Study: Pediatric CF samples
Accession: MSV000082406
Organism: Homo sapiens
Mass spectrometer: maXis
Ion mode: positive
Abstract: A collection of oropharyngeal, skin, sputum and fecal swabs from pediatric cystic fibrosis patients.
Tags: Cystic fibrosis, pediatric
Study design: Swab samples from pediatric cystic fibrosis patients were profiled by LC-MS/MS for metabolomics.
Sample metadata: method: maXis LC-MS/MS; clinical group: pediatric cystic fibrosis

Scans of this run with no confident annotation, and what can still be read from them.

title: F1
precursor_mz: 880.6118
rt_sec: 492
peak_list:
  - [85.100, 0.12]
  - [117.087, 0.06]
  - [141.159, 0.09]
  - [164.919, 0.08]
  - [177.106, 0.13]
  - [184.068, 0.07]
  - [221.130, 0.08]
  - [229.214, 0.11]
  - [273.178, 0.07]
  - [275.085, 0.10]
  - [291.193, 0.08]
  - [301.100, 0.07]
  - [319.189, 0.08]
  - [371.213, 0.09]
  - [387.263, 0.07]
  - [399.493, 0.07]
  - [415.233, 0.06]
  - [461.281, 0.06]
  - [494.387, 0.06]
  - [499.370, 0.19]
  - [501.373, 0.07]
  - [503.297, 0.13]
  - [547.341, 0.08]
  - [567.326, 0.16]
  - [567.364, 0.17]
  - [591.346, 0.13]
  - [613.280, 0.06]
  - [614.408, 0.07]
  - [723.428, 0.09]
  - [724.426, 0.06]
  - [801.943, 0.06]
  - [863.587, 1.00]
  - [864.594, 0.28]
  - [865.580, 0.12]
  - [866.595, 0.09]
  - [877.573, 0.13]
Mass differences fit NH3 to 863.587. By mass alone: 85.100 C6H13+.

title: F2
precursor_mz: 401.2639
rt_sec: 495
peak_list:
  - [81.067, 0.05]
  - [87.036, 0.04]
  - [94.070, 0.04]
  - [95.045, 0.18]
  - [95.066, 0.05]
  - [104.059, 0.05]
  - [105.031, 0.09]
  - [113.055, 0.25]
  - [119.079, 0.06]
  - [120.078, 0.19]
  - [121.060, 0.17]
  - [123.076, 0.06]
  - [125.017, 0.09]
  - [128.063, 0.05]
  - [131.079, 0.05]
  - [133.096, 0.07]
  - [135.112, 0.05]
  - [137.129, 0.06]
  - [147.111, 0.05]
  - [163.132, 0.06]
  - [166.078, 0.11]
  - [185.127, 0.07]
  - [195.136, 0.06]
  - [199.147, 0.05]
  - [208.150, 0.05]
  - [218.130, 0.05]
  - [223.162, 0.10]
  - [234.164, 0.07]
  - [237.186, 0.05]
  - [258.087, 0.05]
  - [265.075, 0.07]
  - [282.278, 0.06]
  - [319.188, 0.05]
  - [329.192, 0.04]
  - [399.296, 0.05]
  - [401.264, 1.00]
By mass alone: 163.132 C8H19O3+, 135.112 C5H15N2O2+.

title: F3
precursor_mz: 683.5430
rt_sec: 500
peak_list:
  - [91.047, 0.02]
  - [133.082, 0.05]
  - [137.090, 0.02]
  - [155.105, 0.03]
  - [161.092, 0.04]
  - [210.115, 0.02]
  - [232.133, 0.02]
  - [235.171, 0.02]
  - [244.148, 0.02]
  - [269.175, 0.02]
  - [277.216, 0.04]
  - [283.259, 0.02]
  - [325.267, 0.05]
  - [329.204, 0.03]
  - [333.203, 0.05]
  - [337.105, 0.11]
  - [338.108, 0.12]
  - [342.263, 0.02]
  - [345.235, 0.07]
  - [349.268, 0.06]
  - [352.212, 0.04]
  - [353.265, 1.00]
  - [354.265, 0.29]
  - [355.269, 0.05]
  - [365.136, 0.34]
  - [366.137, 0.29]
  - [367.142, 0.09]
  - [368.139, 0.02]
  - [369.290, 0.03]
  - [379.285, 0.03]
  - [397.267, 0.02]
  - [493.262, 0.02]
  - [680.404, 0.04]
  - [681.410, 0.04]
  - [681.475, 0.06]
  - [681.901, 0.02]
Best ion formula, uncertain: C38H76NaO8+. This scan alone may not settle the call.

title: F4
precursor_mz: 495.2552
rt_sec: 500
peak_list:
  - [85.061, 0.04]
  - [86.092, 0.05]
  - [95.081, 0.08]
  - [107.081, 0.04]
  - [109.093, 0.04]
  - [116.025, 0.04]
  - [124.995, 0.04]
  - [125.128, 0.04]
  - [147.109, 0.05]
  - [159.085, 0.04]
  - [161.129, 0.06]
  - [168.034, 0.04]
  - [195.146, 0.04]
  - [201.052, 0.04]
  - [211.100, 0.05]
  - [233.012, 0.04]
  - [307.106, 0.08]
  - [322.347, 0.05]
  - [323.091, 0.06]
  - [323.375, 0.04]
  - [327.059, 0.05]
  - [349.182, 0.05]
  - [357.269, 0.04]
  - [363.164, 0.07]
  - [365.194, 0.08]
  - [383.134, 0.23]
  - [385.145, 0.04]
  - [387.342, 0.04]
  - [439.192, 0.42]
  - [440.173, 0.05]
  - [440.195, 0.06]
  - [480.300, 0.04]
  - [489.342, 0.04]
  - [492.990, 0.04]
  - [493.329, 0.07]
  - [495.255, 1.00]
Best ion formula, uncertain: C24H40NaO9+. This ion alone may not settle the call.

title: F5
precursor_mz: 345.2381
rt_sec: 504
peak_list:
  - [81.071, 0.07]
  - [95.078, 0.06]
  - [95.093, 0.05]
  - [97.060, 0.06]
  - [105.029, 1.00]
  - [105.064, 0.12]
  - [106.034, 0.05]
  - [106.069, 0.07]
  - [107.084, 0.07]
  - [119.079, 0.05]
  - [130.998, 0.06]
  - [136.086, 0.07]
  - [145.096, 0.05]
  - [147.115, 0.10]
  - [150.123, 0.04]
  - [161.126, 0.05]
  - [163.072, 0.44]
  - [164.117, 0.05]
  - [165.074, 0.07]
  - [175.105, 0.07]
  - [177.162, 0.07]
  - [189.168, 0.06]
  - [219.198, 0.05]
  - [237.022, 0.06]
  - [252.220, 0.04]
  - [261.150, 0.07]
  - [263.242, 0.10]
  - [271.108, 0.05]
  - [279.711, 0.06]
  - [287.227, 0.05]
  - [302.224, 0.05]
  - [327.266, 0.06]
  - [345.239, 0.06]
By mass alone: 164.117 C9H14N3+, 145.096 C6H13N2O2+, 136.086 C7H10N3+, 107.084 C8H11+.

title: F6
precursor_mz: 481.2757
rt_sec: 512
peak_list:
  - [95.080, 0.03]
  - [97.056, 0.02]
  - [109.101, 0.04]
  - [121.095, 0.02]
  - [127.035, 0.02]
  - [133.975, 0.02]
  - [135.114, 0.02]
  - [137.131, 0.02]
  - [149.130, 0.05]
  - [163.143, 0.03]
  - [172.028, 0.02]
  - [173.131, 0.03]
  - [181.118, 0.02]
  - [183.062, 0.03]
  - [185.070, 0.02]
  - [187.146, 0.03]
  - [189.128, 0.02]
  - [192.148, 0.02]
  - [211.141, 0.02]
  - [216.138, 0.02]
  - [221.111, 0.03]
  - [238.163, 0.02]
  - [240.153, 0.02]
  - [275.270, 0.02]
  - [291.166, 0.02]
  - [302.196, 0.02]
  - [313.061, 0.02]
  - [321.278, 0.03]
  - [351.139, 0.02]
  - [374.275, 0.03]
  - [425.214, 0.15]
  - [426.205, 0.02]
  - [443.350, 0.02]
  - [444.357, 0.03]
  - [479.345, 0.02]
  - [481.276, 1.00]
Best ion formula, uncertain: C24H42NaO8+. This ion alone may not settle the call.

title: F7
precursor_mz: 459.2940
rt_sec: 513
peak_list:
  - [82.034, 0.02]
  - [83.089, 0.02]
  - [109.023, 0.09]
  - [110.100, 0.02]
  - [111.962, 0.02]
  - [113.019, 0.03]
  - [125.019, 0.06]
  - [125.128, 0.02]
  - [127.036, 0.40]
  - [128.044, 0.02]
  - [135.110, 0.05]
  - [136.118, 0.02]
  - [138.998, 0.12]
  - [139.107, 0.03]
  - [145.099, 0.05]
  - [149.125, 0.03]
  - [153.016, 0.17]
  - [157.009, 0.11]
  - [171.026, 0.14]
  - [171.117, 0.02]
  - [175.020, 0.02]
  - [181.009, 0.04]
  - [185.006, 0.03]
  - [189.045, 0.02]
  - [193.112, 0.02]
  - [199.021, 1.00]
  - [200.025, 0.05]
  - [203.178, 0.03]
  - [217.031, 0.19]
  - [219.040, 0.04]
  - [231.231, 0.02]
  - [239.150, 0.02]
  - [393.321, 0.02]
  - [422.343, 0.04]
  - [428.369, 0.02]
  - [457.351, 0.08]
Composition C24H43O8+; not identified further. This scan alone may not settle the call. Some main peaks are unassigned, so the spectrum may be mixed.

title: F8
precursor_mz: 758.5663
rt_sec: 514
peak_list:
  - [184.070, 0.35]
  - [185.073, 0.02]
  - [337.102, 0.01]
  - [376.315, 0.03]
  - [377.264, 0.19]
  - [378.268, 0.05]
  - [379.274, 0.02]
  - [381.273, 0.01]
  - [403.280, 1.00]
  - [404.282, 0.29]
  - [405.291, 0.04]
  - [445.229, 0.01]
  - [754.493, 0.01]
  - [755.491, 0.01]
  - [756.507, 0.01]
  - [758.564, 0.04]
Composition C42H81NO8P+; not identified further. Some main peaks are unassigned, so the spectrum may be mixed.

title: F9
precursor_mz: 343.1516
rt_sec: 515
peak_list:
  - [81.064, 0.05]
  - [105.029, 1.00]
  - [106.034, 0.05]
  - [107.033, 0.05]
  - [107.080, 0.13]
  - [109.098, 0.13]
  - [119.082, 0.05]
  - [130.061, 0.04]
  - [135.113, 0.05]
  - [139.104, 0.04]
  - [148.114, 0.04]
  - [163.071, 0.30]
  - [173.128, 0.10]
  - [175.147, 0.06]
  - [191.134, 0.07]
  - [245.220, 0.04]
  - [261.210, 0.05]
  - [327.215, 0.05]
Composition C20H23O5+; not identified further. Some main peaks are unassigned, so the spectrum may be mixed.

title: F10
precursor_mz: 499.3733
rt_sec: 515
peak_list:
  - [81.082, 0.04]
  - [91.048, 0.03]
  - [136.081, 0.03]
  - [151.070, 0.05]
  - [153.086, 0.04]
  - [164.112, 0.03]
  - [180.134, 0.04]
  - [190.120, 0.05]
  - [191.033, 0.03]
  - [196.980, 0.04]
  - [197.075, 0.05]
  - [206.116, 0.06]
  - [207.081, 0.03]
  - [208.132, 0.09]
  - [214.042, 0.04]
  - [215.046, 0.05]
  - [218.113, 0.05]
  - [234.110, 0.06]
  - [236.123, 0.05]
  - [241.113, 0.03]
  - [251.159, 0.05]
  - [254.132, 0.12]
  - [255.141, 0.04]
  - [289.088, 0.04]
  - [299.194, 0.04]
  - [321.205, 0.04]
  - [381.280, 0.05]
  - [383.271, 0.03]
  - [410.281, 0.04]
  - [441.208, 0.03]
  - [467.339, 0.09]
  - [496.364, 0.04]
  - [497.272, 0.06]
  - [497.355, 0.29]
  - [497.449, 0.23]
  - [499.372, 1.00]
Best ion formula, uncertain: C30H52NaO4+. This scan alone may not settle the call.

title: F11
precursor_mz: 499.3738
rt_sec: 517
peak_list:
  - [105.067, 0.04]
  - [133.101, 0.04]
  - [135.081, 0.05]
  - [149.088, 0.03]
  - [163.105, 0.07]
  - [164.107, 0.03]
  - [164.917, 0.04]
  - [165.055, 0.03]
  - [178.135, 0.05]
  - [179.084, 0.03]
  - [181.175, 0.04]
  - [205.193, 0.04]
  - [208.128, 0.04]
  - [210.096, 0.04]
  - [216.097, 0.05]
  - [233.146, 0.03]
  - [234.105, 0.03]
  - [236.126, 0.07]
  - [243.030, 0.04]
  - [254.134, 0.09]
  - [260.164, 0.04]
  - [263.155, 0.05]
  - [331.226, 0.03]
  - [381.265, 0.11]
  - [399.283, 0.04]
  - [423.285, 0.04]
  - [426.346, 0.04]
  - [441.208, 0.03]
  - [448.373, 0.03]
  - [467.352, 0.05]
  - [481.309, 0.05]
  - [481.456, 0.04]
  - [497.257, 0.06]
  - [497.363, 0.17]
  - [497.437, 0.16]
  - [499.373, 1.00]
Best ion formula, uncertain: C30H52NaO4+. This scan alone may not settle the call.

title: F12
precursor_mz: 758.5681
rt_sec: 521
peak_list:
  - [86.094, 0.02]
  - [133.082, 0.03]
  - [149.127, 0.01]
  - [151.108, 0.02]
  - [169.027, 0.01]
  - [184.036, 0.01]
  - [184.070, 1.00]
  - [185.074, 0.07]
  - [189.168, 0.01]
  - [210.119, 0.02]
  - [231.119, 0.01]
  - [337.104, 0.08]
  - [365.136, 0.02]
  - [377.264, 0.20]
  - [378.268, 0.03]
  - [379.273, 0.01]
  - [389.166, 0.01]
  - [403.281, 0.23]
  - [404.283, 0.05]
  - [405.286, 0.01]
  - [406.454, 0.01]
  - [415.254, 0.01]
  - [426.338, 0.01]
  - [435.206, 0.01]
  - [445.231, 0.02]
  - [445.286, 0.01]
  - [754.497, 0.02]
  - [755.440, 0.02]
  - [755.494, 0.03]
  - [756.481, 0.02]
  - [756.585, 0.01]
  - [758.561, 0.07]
Composition C42H81NO8P+; not identified further.

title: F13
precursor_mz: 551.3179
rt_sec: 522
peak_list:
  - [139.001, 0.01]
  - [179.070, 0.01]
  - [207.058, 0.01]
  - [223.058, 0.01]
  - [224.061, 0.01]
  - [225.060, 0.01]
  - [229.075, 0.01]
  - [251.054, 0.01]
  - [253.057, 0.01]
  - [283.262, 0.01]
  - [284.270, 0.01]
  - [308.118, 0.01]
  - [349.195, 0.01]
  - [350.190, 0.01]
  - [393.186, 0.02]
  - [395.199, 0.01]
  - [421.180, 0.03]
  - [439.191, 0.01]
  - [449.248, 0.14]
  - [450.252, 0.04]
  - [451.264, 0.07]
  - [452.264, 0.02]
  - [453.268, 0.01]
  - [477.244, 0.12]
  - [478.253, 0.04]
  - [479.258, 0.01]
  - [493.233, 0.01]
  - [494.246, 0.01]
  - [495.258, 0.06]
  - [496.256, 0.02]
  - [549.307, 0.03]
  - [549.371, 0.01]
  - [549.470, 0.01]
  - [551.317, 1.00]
C28H48NaO9+; most likely C28H48O9 as [M+Na]+. No structure assigned. This ion alone may not settle the call.
Assigned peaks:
  551.317: C28H48NaO9+ (precursor)
  478.253: C24H39NaO8+•
  477.244: C24H38NaO8+
  451.264: C23H40NaO7+
  449.248: C23H38NaO7+
  439.191: C20H32NaO9+
  421.180: C20H30NaO8+
  393.186: C19H30NaO7+
  283.262: C18H35O2+
  251.054: C12H11O6+
  223.058: C9H12NaO5+

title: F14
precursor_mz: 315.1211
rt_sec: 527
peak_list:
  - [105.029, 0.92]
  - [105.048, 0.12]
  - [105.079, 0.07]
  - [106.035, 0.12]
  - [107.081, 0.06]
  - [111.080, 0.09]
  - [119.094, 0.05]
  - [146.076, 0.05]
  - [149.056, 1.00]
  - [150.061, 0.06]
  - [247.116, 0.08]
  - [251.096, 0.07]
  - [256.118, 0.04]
Composition C18H19O5+; not identified further. This scan alone may not settle the call. Some main peaks are unassigned, so the spectrum may be mixed.

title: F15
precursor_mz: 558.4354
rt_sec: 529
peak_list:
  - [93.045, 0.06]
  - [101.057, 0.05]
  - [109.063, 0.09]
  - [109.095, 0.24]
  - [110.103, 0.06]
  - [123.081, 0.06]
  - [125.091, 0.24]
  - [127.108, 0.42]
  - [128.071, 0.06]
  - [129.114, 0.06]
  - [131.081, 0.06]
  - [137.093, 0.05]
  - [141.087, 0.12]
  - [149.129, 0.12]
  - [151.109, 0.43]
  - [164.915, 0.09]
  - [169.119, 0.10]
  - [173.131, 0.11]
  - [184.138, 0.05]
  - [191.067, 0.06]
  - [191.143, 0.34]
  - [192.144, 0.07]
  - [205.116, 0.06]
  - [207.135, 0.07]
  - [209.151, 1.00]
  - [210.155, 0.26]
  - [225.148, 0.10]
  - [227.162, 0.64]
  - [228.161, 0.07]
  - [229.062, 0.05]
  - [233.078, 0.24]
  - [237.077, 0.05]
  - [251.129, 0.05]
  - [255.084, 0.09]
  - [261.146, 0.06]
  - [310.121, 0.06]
Best ion formula, uncertain: C31H60NO7+. This scan alone may not settle the call. Some main peaks are unassigned, so the spectrum may be mixed.

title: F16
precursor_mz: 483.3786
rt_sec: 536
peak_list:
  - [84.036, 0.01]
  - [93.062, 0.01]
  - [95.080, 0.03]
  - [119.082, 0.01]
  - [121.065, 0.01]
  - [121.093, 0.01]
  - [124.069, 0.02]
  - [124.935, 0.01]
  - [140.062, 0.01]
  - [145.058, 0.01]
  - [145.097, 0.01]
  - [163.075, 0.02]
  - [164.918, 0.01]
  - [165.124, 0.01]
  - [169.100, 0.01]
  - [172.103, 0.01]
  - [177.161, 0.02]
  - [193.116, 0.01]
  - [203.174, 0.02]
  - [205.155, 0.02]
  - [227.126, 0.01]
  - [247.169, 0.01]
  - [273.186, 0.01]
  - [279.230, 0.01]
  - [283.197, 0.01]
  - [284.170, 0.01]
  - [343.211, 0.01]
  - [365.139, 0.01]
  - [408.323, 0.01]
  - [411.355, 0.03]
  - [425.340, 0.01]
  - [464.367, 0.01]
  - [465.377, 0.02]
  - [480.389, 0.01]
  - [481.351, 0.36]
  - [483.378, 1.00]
Best ion formula, uncertain: C30H52NaO3+. This scan alone may not settle the call.
